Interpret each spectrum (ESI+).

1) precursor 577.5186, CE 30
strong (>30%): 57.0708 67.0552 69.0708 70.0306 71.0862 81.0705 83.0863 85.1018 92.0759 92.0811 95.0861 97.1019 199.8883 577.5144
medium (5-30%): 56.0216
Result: By mass alone: 95.0861 C7H11+, 85.1018 C6H13+, 83.0863 C6H11+, 81.0705 C6H9+, 71.0862 C5H11+. Observed at 713 s.

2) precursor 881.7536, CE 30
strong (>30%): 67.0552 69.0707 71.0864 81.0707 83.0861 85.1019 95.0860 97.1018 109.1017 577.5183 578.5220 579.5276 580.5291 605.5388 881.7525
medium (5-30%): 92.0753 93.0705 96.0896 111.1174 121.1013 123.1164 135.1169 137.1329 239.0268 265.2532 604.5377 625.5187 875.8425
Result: By mass alone: 109.1017 C8H13+, 97.1018 C7H13+, 95.0860 C7H11+, 85.1019 C6H13+, 83.0861 C6H11+. Observed at 713 s.

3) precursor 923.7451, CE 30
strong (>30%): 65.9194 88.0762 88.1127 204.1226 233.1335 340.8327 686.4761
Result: The ion is C57H104KO6+. Another ion of the same compound would help confirm this. Some main peaks are unassigned, so the spectrum may be mixed. Observed at 713 s.

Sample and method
Sample origin: Homo sapiens
Mass spectrometer: Thermo Q Exactive Orbitrap
Study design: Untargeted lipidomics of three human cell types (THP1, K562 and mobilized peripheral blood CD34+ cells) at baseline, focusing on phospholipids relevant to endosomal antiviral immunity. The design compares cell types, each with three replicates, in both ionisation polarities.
Run details: material: cultured cells; genotype: IFITM3 overexpression; strain: K562; chromatography: Reversed phase; ACQUITY UPLC HSS T3 (150 x 2.1mm,1.8um); group: K562 Oe-IFITM3
Dataset: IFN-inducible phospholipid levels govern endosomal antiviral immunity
